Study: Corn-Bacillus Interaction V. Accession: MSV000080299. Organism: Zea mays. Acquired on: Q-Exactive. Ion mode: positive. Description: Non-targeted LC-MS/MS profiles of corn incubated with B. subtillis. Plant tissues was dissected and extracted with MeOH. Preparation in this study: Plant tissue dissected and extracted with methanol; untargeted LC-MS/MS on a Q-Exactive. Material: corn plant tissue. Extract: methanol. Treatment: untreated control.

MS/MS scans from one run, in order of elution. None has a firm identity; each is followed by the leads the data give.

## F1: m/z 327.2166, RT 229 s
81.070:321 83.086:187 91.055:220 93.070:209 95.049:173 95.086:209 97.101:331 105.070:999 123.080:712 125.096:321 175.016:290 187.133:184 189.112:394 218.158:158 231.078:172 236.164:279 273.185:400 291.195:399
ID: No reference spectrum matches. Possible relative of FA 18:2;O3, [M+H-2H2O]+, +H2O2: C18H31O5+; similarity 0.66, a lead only. Formula candidates: C18H31O5+ 0.47. Mass differences fit 2 H2O to 291.195, 3 H2O to 273.185. Low-mass fragments fit 125.096 C8H13O+, 123.080 C8H11O+, 105.070 C8H9+, 97.101 C7H13+, 95.086 C7H11+, 95.049 C6H7O+, 93.070 C7H9+, 83.086 C6H11+, 81.070 C6H9+.

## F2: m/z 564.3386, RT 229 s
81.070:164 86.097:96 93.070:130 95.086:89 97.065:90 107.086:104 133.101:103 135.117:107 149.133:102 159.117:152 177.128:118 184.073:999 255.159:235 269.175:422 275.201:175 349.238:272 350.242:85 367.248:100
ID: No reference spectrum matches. No formula scored well. Low-mass fragments fit 159.117 C12H15+, 149.133 C11H17+, 135.117 C10H15+, 133.101 C10H13+, 107.086 C8H11+, 97.065 C6H9O+, 95.086 C7H11+, 93.070 C7H9+, 86.097 C5H12N+, 81.070 C6H9+.

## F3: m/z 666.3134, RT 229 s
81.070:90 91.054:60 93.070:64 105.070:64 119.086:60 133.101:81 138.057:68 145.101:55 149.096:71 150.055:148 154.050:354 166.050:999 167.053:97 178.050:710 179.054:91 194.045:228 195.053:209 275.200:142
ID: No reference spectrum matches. No formula scored well. Low-mass fragments fit 154.050 C7H8NO3+, 149.096 C10H13O+, 145.101 C11H13+, 133.101 C10H13+, 119.086 C9H11+, 105.070 C8H9+, 93.070 C7H9+, 91.054 C7H7+, 81.070 C6H9+.

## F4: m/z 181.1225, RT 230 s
81.070:25[C6H9+ loss of C5H8O2] 93.070:39[C7H9+ loss of C4H8O2] 95.086:63[C7H11+ loss of C4H6O2] 107.086:107[C8H11+ loss of C3H6O2] 113.964:133 121.101:70 123.080:20[C8H11O+ loss of C3H6O] 125.060:27[C7H9O2+ loss of C4H8] 131.974:58 135.117:218[C10H15+ loss of CH2O2] 136.120:30 139.075:37[C8H11O2+ loss of C3H6] 141.959:23 145.101:56[C11H13+ loss of 2 H2O] 159.969:35 163.112:195[C11H15O+ loss of H2O] 164.115:26 181.122:999[precursor]
ID: Likely Dihydroactinidiolide, CC1(C)CCCC2(C)OC(=O)C=C12 (C11H16O2, [M+H]+).
Possible structures for C11H16O2 [M+H]+ (probability): Dihydroactinidiolide, CC1(C)CCCC2(C)OC(=O)C=C12, p=0.81; none of these, p=0.19

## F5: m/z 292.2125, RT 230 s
81.034:192[C5H5O+] 81.070:145[C6H9+] 83.086:149[C6H11+] 95.049:138[C6H7O+ loss of C8H23NO4] 105.070:115[C8H9+ loss of C6H21NO5] 107.086:162[C8H11+ loss of C6H19NO5] 111.081:100[C7H11O+ loss of C7H19NO4] 133.101:142[C10H13+ loss of C4H17NO5] 147.117:155[C11H15+ loss of C3H15NO5] 149.096:104[C10H13O+ loss of C4H17NO4] 175.112:158[C12H15O+ loss of C2H15NO4] 193.122:999[C12H17O2+ loss of C2H13NO3] 194.126:147 225.149:631[C13H21O3+ loss of CH9NO2] 226.152:128 237.089:112 252.094:150 275.200:142
ID: Best ion formula, uncertain: C14H30NO5+. Another ion of the same compound would help confirm this.

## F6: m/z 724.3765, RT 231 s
81.070:71[C6H9+] 93.070:53[C7H9+] 107.086:77[C8H11+] 109.101:72[C8H13+] 119.086:54[C9H11+] 125.096:59[C8H13O+] 131.086:51[C10H11+] 133.101:135[C10H13+] 151.114:86 193.125:56 223.133:111[C13H19O3+] 253.143:106[C14H21O4+] 273.185:151[C18H25O2+] 285.169:123[C15H25O5+] 291.195:717[C18H27O3+] 292.198:179 365.233:999[C21H33O5+] 366.236:261
ID: C33H58NO16+; most likely C33H54O16 as [M+NH4]+. No structure assigned. Another ion of the same compound would help confirm this.

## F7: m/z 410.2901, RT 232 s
168.102:82[C9H14NO2+] 254.175:999[C14H24NO3+ loss of C9H16O2] 255.178:188 410.291:757[precursor]
ID: Best ion formula, uncertain: C23H40NO5+. This scan alone may not settle the call.

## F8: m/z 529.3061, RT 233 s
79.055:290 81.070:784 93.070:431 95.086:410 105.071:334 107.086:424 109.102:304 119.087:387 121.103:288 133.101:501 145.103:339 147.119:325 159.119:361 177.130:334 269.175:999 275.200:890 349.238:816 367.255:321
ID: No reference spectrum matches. No formula scored well. Low-mass fragments fit 133.101 C10H13+, 107.086 C8H11+, 95.086 C7H11+, 93.070 C7H9+, 81.070 C6H9+.

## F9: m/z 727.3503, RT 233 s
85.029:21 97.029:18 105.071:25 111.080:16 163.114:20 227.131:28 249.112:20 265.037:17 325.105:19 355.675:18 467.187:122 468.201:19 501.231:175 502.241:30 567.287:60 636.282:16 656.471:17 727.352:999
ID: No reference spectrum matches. No formula scored well. Low-mass fragments fit 105.071 C8H9+, 97.029 C5H5O2+, 85.029 C4H5O2+.

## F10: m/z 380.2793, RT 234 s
81.070:31 181.106:35 254.175:999[C14H24NO3+ loss of C8H14O] 255.178:206 336.289:175[C21H38NO2+ loss of CO2] 337.293:55 380.279:839[precursor]
ID: Best ion formula, uncertain: C22H38NO4+.

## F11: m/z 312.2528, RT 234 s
81.070:51[C6H9+] 84.960:37 86.097:70[C5H12N+] 88.112:59[C5H14N+] 95.086:50[C7H11+] 105.071:35 107.086:65[C8H11+] 125.098:35 133.102:42[C10H13+ loss of C8H21NO3] 150.128:51[C10H16N+ loss of C8H18O3] 248.900:63 262.217:71[C17H28NO+ loss of CH6O2] 266.912:37 280.227:99[C17H30NO2+ loss of CH4O] 294.211:36 294.242:265[C18H32NO2+ loss of H2O] 295.246:55 312.253:999[precursor]
ID: Best ion formula, uncertain: C18H34NO3+. This scan alone may not settle the call.

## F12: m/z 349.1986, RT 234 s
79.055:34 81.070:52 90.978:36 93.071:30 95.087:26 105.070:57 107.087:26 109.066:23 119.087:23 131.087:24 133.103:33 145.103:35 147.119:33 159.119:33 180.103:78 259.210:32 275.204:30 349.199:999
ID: Best ion formula, uncertain: C18H30NaO5+. Another ion of the same compound would help confirm this.

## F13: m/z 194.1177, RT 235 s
95.049:27[C6H7O+ loss of C5H9NO] 107.049:36[C7H7O+ loss of C4H9NO] 109.959:16 110.060:48[C6H8NO+ loss of C5H8O] 113.964:166 122.060:17 131.974:91 135.044:507[C8H7O2+ loss of C3H9N] 136.048:45 150.055:75[C8H8NO2+ loss of C3H8] 164.071:66[C9H10NO2+ loss of C2H6] 166.050:67 178.050:93 194.118:999[precursor]
ID: C11H16NO2+; most likely C11H15NO2 as [M+H]+. No structure assigned.

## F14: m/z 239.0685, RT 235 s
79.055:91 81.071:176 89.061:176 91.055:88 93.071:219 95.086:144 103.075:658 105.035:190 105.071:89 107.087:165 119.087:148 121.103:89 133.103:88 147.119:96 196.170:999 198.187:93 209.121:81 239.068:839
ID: The ion is C13H12NaO3+. Another ion of the same compound would help confirm this.

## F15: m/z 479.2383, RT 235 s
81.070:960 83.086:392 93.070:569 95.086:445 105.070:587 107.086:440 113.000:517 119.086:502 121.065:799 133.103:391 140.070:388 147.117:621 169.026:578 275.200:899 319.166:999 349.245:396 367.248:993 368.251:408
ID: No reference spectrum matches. No formula scored well. Low-mass fragments fit 147.117 C11H15+, 121.065 C8H9O+, 119.086 C9H11+, 107.086 C8H11+, 105.070 C8H9+, 95.086 C7H11+, 93.070 C7H9+, 81.070 C6H9+.
